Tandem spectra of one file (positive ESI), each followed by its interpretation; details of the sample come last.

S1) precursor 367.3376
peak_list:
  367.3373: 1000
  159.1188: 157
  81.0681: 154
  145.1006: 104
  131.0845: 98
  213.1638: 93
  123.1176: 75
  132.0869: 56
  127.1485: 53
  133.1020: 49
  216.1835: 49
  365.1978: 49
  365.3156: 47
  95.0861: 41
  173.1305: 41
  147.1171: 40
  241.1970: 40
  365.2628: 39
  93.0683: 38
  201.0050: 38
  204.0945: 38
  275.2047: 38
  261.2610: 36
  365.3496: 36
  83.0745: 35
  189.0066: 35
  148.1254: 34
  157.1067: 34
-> Ion formula C27H43+; adduct and structure open. This scan alone may not settle the call. RT 10.8 min.

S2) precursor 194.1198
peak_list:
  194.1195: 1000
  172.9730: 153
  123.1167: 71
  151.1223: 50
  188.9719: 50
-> Tentative composition C11H16NO2+. This scan alone may not settle the call. RT 10.7 min.

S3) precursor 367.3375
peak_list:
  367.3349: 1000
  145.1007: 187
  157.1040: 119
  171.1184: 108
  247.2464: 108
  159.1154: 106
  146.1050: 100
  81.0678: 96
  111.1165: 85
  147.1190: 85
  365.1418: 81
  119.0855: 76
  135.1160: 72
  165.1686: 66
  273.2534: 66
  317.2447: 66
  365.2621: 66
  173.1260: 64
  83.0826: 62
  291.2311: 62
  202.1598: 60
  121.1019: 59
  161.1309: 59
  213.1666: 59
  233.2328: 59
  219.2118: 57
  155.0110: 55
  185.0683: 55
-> Tentative composition C27H43+. RT 10.8 min.

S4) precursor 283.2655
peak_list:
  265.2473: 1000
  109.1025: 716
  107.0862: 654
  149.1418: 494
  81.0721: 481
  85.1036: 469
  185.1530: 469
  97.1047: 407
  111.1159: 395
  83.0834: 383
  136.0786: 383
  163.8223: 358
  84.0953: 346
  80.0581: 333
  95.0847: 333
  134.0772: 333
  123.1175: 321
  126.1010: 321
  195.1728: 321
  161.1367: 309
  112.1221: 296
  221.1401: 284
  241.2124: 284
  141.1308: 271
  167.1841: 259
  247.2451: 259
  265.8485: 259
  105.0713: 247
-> Ion formula C18H35O2+; adduct and structure open. This scan alone may not settle the call. Some main peaks are unassigned, so the spectrum may be mixed. RT 10.7 min.

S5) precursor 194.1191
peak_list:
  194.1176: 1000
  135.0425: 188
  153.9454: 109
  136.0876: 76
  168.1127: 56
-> Ion formula C11H16NO2+; adduct and structure open. This scan alone may not settle the call. RT 10.6 min.

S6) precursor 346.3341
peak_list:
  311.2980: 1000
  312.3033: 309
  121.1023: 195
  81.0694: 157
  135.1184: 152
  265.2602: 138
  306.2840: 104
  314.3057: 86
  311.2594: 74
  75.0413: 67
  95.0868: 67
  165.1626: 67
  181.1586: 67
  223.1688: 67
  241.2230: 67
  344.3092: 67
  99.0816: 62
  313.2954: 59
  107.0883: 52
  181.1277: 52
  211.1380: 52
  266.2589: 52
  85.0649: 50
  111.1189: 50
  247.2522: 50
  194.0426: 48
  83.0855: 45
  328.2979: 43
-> Tentative composition C20H44NO3+. This ion alone may not settle the call. RT 10.5 min.
Fragment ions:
- 81.0694: C6H9+
- 83.0855: C6H11+
- 85.0649: C5H9O+
- 95.0868: C7H11+
- 99.0816: C6H11O+
- 111.1189: C8H15+
- 121.1023: C9H13+
- 135.1184: C10H15+
- 181.1586: C12H21O+
- 311.2980: C20H39O2+ loss of H2O + NH3

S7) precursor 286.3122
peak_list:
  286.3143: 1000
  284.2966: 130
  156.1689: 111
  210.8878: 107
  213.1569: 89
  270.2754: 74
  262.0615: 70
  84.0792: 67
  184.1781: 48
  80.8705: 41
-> Tentative composition C18H40NO+. This scan alone may not settle the call. RT 10.8 min.

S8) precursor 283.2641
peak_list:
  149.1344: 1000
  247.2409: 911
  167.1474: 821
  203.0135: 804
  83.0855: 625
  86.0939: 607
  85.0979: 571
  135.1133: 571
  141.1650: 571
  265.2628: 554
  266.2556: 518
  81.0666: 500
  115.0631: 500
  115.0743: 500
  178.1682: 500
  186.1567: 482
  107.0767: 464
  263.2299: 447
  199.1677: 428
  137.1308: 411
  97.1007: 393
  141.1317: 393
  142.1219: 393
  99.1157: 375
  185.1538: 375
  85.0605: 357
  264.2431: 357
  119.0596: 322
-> Small ions: 141.1650 C10H21+, 99.1157 C7H15+, 97.1007 C7H13+, 83.0855 C6H11+. RT 10.7 min.

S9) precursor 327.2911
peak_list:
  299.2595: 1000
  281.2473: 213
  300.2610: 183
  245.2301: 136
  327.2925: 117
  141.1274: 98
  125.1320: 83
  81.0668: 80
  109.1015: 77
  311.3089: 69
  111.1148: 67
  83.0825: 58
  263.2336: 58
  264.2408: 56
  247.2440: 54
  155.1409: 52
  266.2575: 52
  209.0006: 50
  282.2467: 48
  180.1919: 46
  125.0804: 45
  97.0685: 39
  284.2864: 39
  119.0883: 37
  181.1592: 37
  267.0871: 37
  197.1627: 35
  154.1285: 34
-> Tentative composition C20H39O3+. This scan alone may not settle the call. RT 10.7 min.
Fragment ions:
- 109.1015: C8H13+
- 125.1320: C9H17+
- 141.1274: C9H17O+
- 245.2301: C18H29+ loss of C2H10O3
- 247.2440: C18H31+ loss of C2H8O3
- 281.2473: C18H33O2+ loss of C2H6O
- 299.2595: C18H35O3+ loss of C2H4
- 327.2925: precursor

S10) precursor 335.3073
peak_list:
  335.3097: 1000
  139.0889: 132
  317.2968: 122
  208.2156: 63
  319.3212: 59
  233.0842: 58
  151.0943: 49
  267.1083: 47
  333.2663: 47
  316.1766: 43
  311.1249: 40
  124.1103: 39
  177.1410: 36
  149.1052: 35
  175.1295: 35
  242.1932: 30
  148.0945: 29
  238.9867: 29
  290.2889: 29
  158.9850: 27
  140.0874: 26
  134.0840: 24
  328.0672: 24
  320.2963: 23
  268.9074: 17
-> Tentative composition C21H39N2O+. This scan alone may not settle the call. RT 10.8 min.

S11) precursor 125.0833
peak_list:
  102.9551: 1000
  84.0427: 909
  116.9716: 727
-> Tentative composition C5H9N4+. This scan alone may not settle the call. RT 10.7 min.

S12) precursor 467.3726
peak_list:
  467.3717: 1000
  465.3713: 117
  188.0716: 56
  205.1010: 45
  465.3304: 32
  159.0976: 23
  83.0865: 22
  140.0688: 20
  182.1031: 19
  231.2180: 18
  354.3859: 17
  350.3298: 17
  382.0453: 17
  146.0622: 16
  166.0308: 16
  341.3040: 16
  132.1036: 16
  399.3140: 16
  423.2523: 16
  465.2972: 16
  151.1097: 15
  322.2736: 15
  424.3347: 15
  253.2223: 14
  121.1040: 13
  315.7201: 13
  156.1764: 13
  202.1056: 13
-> Losses from the precursor: C5H8 to 399.3140. Small ions: 156.1764 C10H22N+, 83.0865 C6H11+. RT 10.8 min.

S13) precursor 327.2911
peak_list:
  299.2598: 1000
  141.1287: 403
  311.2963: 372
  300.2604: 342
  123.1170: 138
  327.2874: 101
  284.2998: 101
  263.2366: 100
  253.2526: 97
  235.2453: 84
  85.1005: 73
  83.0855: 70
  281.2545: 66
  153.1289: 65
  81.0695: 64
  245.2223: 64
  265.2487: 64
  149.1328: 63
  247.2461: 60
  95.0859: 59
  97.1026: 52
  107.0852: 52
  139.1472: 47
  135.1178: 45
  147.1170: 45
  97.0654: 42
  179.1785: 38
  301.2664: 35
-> Tentative composition C20H39O3+. RT 10.7 min.
Fragment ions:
- 81.0695: C6H9+
- 83.0855: C6H11+
- 85.1005: C6H13+
- 95.0859: C7H11+
- 97.0654: C6H9O+
- 97.1026: C7H13+
- 107.0852: C8H11+
- 123.1170: C9H15+
- 135.1178: C10H15+
- 139.1472: C10H19+
- 141.1287: C9H17O+
- 147.1170: C11H15+
- 149.1328: C11H17+
- 153.1289: C10H17O+
- 235.2453: C17H31+ loss of C3H8O3
- 253.2526: C17H33O+ loss of C3H6O2
- 263.2366: C18H31O+ loss of C2H8O2
- 299.2598: C18H35O3+ loss of C2H4
- 327.2874: precursor

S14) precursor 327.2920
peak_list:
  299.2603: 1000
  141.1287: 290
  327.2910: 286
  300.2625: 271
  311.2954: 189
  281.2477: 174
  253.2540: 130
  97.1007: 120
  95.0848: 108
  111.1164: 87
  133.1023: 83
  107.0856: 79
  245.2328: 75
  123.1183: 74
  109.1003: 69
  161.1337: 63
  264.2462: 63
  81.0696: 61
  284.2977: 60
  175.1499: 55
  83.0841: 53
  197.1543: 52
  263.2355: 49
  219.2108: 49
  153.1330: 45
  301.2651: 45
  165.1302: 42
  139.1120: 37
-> Tentative composition C20H39O3+. RT 10.7 min.
Fragment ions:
- 81.0696: C6H9+
- 95.0848: C7H11+
- 97.1007: C7H13+
- 107.0856: C8H11+
- 109.1003: C8H13+
- 111.1164: C8H15+
- 123.1183: C9H15+
- 133.1023: C10H13+
- 141.1287: C9H17O+
- 161.1337: C12H17+
- 175.1499: C13H19+
- 197.1543: C12H21O2+
- 253.2540: C17H33O+ loss of C3H6O2
- 263.2355: C18H31O+ loss of C2H8O2
- 281.2477: C18H33O2+ loss of C2H6O
- 299.2603: C18H35O3+ loss of C2H4
- 327.2910: precursor

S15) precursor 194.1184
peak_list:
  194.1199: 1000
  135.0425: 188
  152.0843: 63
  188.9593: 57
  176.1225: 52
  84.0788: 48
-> Tentative composition C11H16NO2+. RT 10.6 min.

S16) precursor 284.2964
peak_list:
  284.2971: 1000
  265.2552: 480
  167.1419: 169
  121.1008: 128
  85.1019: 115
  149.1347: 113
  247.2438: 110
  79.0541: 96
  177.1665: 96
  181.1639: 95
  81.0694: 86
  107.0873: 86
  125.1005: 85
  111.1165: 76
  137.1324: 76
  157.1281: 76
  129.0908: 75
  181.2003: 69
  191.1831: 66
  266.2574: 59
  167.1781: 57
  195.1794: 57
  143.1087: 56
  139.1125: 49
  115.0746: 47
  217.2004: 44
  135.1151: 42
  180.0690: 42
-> Tentative composition C18H38NO+. This scan alone may not settle the call. RT 10.6 min.

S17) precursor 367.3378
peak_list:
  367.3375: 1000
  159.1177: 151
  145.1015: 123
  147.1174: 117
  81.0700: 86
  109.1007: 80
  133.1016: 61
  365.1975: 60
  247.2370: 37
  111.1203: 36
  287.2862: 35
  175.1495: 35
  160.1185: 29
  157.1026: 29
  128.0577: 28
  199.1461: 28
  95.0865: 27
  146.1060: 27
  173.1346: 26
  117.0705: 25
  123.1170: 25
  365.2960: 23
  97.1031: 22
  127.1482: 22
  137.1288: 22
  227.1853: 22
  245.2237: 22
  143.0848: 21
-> Tentative composition C27H43+. Class: Steroids and steroid derivatives. RT 10.8 min.
Fragment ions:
- 81.0700: C6H9+
- 95.0865: C7H11+
- 97.1031: C7H13+
- 109.1007: C8H13+
- 117.0705: C9H9+
- 123.1170: C9H15+
- 127.1482: C9H19+
- 133.1016: C10H13+
- 143.0848: C11H11+
- 145.1015: C11H13+
- 147.1174: C11H15+
- 157.1026: C12H13+
- 159.1177: C12H15+
- 173.1346: C13H17+
- 175.1495: C13H19+
- 367.3375: precursor

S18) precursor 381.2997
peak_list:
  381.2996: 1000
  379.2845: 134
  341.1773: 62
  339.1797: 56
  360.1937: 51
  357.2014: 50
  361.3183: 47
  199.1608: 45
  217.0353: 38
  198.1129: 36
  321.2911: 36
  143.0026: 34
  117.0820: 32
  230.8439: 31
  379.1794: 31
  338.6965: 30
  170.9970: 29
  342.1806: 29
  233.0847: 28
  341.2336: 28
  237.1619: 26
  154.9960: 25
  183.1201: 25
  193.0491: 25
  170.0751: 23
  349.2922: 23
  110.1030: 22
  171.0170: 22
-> Tentative composition C21H42NaO4+. This scan alone may not settle the call. RT 10.7 min.

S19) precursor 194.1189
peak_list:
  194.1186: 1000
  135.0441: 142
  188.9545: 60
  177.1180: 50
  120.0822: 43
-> Likely formula C11H15NO2 ([M+H]+, ion C11H16NO2+). RT 10.7 min.
Chance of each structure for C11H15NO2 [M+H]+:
- CNC(C)Cc1cccc(C(=O)O)c1 (in silico): 6%
- 1,3-Benzodioxolylbutanamine, CCC(N)Cc1ccc2c(c1)OCO2: 4%
- N-(1,3-benzodioxol-5-ylmethyl)propan-2-amine, CC(C)NCc1ccc2c(c1)OCO2: 3%
- other: 87%
Fragment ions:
- 120.0822: C8H10N+ loss of C3H6O2
- 135.0441: C8H7O2+ loss of C3H9N
- 194.1186: precursor

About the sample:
Species: Mus musculus
Mass spectrometer: maXis
Preparation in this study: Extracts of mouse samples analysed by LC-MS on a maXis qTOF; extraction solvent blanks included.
Genotype: Rag1 knockout
Model: MUP-uPA
Dataset: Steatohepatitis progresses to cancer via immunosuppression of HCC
